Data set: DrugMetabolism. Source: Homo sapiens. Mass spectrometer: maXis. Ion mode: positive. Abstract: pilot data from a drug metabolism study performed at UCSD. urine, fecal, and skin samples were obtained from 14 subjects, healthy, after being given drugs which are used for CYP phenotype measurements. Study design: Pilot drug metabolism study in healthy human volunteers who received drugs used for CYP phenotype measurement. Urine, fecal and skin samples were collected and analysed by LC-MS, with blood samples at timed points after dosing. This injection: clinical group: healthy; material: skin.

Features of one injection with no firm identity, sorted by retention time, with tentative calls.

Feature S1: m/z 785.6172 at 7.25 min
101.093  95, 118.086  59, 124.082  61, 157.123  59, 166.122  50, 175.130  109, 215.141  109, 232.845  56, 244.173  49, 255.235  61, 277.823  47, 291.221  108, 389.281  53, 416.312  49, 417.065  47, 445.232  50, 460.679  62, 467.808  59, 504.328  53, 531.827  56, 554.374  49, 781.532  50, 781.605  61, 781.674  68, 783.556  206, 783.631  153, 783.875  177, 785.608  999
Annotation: Fragments with one fitting formula: 157.123 C9H17O2+, 118.086 C5H12NO2+.

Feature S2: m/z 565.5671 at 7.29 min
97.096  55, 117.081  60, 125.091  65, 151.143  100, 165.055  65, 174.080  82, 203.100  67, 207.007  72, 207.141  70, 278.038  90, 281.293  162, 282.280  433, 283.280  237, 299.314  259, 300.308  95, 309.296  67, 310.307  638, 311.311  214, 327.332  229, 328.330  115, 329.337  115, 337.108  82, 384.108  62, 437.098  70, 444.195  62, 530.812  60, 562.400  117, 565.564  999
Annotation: [M+H]+ of C36H72N2O2; a weak lead is N-[2-(hexadecanoylamino)ethyl]octadecanamide, CCCCCCCCCCCCCCCCCC(=O)NCCNC(=O)CCCCCCCCCCCCCCC or something close to it. A better scan would help confirm this. (p = 0.69).
Candidates for C36H72N2O2 [M+H]+, with the chance of each: N-[2-(hexadecanoylamino)ethyl]octadecanamide, CCCCCCCCCCCCCCCCCC(=O)NCCNC(=O)CCCCCCCCCCCCCCC (0.69); other (0.31)
Annotated peaks: m/z 565.564 precursor; m/z 329.337 C21H45O2+; m/z 327.332 C20H43N2O+; m/z 310.307 C20H40NO+; m/z 282.280 C18H36NO+; m/z 281.293 C18H37N2+

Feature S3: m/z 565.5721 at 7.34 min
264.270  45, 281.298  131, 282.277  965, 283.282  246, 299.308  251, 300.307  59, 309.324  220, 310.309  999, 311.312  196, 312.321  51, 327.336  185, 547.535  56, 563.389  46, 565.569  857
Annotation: Likely N-[2-(hexadecanoylamino)ethyl]octadecanamide, CCCCCCCCCCCCCCCCCC(=O)NCCNC(=O)CCCCCCCCCCCCCCC or a close isomer (C36H72N2O2, [M+H]+). (p = 0.72).
Candidates for C36H72N2O2 [M+H]+, with the chance of each: N-[2-(hexadecanoylamino)ethyl]octadecanamide, CCCCCCCCCCCCCCCCCC(=O)NCCNC(=O)CCCCCCCCCCCCCCC (0.72); other (0.28)
Annotated peaks: m/z 565.569 precursor; m/z 327.336 C20H43N2O+; m/z 310.309 C20H40NO+; m/z 309.324 C20H41N2+; m/z 282.277 C18H36NO+; m/z 264.270 C18H34N+

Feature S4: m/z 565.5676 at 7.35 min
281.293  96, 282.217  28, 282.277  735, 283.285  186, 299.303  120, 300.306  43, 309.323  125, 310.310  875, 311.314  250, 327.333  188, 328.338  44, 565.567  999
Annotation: Likely N-[2-(hexadecanoylamino)ethyl]octadecanamide, CCCCCCCCCCCCCCCCCC(=O)NCCNC(=O)CCCCCCCCCCCCCCC or a close isomer (C36H72N2O2, [M+H]+). (p = 0.72).
Candidates for C36H72N2O2 [M+H]+, with the chance of each: N-[2-(hexadecanoylamino)ethyl]octadecanamide, CCCCCCCCCCCCCCCCCC(=O)NCCNC(=O)CCCCCCCCCCCCCCC (0.72); other (0.28)
Annotated peaks: m/z 565.567 precursor; m/z 327.333 C20H43N2O+; m/z 310.310 C20H40NO+; m/z 309.323 C20H41N2+; m/z 299.303 C18H39N2O+; m/z 282.277 C18H36NO+; m/z 281.293 C18H37N2+

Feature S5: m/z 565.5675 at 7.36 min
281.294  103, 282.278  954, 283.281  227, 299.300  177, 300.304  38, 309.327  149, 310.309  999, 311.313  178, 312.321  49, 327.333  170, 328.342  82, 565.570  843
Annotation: Likely N-[2-(hexadecanoylamino)ethyl]octadecanamide, CCCCCCCCCCCCCCCCCC(=O)NCCNC(=O)CCCCCCCCCCCCCCC or a close isomer (C36H72N2O2, [M+H]+). (p = 0.72).
Candidates for C36H72N2O2 [M+H]+, with the chance of each: N-[2-(hexadecanoylamino)ethyl]octadecanamide, CCCCCCCCCCCCCCCCCC(=O)NCCNC(=O)CCCCCCCCCCCCCCC (0.72); other (0.28)
Annotated peaks: m/z 565.570 precursor; m/z 327.333 C20H43N2O+; m/z 310.309 C20H40NO+; m/z 309.327 C20H41N2+; m/z 282.278 C18H36NO+; m/z 281.294 C18H37N2+

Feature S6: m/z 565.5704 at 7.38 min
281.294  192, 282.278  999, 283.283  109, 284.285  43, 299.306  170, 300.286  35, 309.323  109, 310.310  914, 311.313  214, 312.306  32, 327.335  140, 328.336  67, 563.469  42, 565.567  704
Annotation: Likely N-[2-(hexadecanoylamino)ethyl]octadecanamide, CCCCCCCCCCCCCCCCCC(=O)NCCNC(=O)CCCCCCCCCCCCCCC or a close isomer (C36H72N2O2, [M+H]+). (p = 0.72).
Candidates for C36H72N2O2 [M+H]+, with the chance of each: N-[2-(hexadecanoylamino)ethyl]octadecanamide, CCCCCCCCCCCCCCCCCC(=O)NCCNC(=O)CCCCCCCCCCCCCCC (0.72); other (0.28)
Annotated peaks: m/z 565.567 precursor; m/z 327.335 C20H43N2O+; m/z 310.310 C20H40NO+; m/z 309.323 C20H41N2+; m/z 299.306 C18H39N2O+; m/z 282.278 C18H36NO+; m/z 281.294 C18H37N2+

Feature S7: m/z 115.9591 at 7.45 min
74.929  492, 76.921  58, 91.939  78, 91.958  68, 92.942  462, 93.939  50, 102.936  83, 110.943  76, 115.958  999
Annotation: Reads as inorganic or metal-containing ion. (p = 0.80)

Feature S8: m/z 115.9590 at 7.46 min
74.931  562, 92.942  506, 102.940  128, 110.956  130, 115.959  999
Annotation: Reads as inorganic or metal-containing ion. (p = 0.80)

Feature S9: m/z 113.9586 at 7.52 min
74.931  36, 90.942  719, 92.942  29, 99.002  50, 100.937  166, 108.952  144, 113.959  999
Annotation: Reads as inorganic or metal-containing ion. A better scan would help confirm this. (p = 0.74)

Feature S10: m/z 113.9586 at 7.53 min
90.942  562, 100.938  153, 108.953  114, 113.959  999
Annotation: Reads as inorganic or metal-containing ion. A better scan would help confirm this. (p = 0.75)

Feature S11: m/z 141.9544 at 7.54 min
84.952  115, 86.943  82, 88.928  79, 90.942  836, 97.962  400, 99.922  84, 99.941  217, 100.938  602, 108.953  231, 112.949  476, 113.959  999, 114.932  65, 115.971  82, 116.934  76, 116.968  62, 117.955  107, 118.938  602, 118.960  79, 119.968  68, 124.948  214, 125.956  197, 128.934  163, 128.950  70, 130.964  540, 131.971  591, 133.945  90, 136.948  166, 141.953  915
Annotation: Reads as inorganic or metal-containing ion. (p = 0.80)

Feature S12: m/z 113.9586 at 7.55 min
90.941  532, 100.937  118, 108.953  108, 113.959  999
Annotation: Reads as inorganic or metal-containing ion. A better scan would help confirm this. (p = 0.73)

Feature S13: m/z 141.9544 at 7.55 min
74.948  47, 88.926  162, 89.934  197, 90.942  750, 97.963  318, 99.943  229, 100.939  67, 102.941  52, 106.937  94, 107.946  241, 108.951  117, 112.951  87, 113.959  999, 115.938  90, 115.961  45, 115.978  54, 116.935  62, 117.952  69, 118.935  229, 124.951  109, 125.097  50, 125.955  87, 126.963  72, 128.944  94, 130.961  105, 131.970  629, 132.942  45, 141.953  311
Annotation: Reads as inorganic or metal-containing ion. (p = 0.80)

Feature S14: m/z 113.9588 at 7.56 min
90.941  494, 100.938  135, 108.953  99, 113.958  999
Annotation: Reads as inorganic or metal-containing ion. A better scan would help confirm this. (p = 0.74)

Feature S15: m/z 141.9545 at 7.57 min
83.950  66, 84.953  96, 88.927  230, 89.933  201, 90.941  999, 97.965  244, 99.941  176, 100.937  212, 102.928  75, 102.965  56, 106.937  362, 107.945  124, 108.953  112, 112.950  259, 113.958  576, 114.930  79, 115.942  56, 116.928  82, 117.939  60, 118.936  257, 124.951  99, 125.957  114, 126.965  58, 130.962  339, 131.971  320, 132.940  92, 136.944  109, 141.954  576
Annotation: Reads as inorganic or metal-containing ion. (p = 0.80)

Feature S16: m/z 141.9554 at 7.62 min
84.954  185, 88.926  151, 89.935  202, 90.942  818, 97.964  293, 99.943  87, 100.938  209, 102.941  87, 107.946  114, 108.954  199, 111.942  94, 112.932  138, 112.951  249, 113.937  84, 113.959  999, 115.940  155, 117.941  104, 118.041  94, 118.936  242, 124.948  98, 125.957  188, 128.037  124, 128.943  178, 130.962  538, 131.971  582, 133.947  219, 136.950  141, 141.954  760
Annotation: Reads as inorganic or metal-containing ion. (p = 0.80)
